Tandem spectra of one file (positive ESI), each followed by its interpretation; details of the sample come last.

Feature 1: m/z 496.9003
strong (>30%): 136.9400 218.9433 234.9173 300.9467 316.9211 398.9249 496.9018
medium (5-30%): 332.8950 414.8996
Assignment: Likely inorganic or metal-containing ion. Confidence 0.80. tR 0.4 min.

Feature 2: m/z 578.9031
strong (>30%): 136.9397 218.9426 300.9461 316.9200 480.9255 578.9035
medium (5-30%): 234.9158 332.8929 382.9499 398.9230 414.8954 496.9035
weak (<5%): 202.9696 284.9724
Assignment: Likely inorganic or metal-containing ion. Confidence 0.80. tR 0.4 min.

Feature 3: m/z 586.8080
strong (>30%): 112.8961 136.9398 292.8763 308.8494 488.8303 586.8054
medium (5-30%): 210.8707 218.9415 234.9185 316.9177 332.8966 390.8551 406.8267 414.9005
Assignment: Likely inorganic or metal-containing ion. Confidence 0.80. tR 0.4 min.

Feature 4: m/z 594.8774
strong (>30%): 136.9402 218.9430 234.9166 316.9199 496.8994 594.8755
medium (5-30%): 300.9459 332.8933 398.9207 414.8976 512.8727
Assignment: Likely inorganic or metal-containing ion. Confidence 0.80. tR 0.4 min.

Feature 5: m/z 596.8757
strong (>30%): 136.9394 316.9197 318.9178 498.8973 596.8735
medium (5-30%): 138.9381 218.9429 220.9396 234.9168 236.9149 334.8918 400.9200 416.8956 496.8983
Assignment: Likely inorganic or metal-containing ion. Confidence 0.80. tR 0.4 min.

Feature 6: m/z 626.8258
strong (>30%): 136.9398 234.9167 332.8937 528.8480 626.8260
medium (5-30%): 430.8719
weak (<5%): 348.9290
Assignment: Likely inorganic or metal-containing ion. Confidence 0.80. tR 0.4 min.

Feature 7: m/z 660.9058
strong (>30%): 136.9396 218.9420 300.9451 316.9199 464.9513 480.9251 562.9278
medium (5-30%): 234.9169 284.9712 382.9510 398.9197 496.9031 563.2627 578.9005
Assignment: Likely inorganic or metal-containing ion. Confidence 0.80. tR 0.4 min.

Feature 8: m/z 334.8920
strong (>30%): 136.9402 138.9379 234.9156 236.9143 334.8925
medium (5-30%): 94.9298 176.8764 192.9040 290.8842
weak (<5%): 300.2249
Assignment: Likely inorganic or metal-containing ion. Confidence 0.80. tR 0.5 min.

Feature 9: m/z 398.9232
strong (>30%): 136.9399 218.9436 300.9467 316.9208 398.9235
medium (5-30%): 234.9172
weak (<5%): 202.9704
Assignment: Likely inorganic or metal-containing ion. Confidence 0.80. tR 0.5 min.

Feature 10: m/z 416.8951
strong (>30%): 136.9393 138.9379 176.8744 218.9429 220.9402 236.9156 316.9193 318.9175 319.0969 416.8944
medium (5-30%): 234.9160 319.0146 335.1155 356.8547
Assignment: Likely inorganic or metal-containing ion. Confidence 0.80. tR 0.5 min.

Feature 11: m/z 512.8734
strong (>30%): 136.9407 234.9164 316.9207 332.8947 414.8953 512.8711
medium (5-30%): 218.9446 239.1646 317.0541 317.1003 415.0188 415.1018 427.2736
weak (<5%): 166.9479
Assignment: Likely inorganic or metal-containing ion. Confidence 0.80. tR 0.5 min.

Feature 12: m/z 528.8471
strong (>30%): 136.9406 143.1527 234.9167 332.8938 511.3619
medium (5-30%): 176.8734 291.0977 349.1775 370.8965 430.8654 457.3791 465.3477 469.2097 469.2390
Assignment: Likely inorganic or metal-containing ion. This scan alone may not settle the call. Confidence 0.72. tR 0.5 min.

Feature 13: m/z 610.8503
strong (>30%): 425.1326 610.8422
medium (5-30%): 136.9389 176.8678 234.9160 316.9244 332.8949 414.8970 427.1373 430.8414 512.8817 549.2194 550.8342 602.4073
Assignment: Likely inorganic or metal-containing ion. This scan alone may not settle the call. Confidence 0.76. tR 0.5 min.

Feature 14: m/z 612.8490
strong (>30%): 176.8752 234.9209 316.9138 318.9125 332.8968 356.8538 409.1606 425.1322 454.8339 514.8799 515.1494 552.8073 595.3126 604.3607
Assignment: Likely inorganic or metal-containing ion. This scan alone may not settle the call. Confidence 0.77. tR 0.5 min.

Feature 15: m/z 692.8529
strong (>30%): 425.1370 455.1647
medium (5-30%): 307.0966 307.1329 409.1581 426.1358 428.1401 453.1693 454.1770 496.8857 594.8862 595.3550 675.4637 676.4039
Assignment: Likely inorganic or metal-containing ion. This scan alone may not settle the call. Confidence 0.71. tR 0.5 min.

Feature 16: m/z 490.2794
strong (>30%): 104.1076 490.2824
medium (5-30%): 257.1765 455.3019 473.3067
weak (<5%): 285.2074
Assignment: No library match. Ranked ion formulas (unconfirmed): C27H40NO7+ 0.18. Low-mass fragments fit 104.1076 C5H14NO+. tR 0.5 min.

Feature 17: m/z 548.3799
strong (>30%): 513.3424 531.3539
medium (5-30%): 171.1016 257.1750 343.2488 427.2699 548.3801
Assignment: C28H54NO9+; most likely C28H50O9 as [M+NH4]+. No structure assigned. Confidence 0.83. tR 0.5 min.
Annotated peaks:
171.1016 C9H15O3+
257.1750 C14H25O4+
343.2488 C19H35O5+
513.3424 C28H49O8+ (loss of H2O + NH3)
531.3539 C28H51O9+ (loss of NH3)
548.3801 C28H54NO9+ (precursor)

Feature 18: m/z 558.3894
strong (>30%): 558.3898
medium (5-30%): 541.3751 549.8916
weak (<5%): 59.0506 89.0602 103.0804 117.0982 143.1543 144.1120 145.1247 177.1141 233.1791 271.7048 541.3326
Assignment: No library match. No confident formula. Low-mass fragments fit 143.1543 C8H19N2+, 89.0602 C4H9O2+. tR 0.5 min.

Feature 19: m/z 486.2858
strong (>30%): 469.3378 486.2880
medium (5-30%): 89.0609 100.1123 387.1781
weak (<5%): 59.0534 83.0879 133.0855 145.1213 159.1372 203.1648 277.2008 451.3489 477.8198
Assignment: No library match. No confident formula. Low-mass fragments fit 100.1123 C6H14N+. tR 0.5 min.

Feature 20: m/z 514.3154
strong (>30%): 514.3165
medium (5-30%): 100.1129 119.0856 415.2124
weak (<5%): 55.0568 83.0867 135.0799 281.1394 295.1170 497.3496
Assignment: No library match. Ranked ion formulas (unconfirmed): C30H44NO6+ 0.54. If C30H44NO6+: fragment formulas: 415.2124 C24H31O6+, 281.1394 C15H21O5+, 135.0799 C9H11O+, 119.0856 C9H11+, 100.1129 C6H14N+. tR 0.5 min.

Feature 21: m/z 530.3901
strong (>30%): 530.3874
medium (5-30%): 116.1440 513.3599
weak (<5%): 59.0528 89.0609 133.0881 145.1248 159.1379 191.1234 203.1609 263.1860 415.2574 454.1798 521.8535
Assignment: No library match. No confident formula. Low-mass fragments fit 116.1440 C7H18N+. tR 0.5 min.

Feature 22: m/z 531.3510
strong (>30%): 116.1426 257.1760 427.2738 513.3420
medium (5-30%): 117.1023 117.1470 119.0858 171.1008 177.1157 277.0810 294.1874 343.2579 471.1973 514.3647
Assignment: Best ion formula, uncertain: C28H51O9+. This ion alone may not settle the call. Confidence 0.63. tR 0.6 min.
Annotated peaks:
119.0858 C9H11+
171.1008 C9H15O3+
257.1760 C14H25O4+
513.3420 C28H49O8+ (loss of H2O)

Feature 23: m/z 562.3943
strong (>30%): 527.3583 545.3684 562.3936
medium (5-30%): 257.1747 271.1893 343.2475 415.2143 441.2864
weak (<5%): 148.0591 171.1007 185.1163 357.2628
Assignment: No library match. No confident formula. Losses from the precursor: NH3 to 545.3684, H2O + NH3 to 527.3583. tR 0.6 min.

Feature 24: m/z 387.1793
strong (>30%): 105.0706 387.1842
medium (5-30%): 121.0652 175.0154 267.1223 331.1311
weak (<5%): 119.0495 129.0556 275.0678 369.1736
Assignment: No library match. No confident formula. Low-mass fragments fit 121.0652 C8H9O+, 105.0706 C8H9+. tR 0.6 min.

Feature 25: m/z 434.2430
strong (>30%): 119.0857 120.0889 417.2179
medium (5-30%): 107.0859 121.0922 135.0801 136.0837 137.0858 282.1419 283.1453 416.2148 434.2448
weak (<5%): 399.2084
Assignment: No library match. Ranked ion formulas (unconfirmed): C26H32N3O3+ 0.88. The first would be C26H31N3O3 as [M+H]+. If C26H32N3O3+: fragment formulas: 417.2179 C26H29N2O3+, 283.1453 C17H19N2O2+, 135.0801 C9H11O+, 119.0857 C9H11+, 107.0859 C8H11+. Losses from the precursor: NH3 to 417.2179. tR 0.6 min.

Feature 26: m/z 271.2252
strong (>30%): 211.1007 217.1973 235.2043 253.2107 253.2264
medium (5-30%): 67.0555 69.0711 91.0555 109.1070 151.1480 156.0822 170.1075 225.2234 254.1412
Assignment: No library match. No confident formula. Losses from the precursor: 2 H2O to 235.2043. Low-mass fragments fit 151.1480 C11H19+. tR 0.7 min.

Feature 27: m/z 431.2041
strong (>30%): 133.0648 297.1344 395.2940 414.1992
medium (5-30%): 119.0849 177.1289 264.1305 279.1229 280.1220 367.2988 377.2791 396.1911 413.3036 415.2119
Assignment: Best ion formula, uncertain: C24H31O7+. This scan alone may not settle the call. Confidence 0.69. tR 0.7 min.
Annotated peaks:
119.0849 C9H11+
133.0648 C9H9O+
279.1229 C15H19O5+
297.1344 C15H21O6+
396.1911 C24H28O5+•

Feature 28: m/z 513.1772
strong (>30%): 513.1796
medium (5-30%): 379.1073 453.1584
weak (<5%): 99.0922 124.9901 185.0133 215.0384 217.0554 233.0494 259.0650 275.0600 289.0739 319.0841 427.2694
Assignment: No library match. No confident formula. Losses from the precursor: C2H4O2 to 453.1584. Low-mass fragments fit 99.0922 C5H11N2+. tR 0.7 min.

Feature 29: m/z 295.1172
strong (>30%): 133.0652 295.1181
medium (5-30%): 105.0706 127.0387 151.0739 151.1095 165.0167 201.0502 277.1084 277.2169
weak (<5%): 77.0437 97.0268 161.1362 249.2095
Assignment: Best ion formula, uncertain: C15H19O6+. This spectrum alone may not be enough to confirm it. Confidence 0.61. tR 0.7 min.
Structure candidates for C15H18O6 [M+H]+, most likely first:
COc1cc(O)c2c(c1)C1CC(O)C(O)CC1(C)OC2=O, p=16%
other, p=84%
Annotated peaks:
105.0706 C8H9+
127.0387 C6H7O3+
133.0652 C9H9O+
277.1084 C15H17O5+ (loss of H2O)
295.1181 C15H19O6+ (precursor)

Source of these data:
Organism: Homo sapiens
Material: postmortem serum
Clinical group: Sudden Infant Death Syndrome
Method: positive mode
Title: Metabolomics Workbench ST000673 - GNPS - Lipidomics in (SIDS) Sudden Infant Death Syndrome
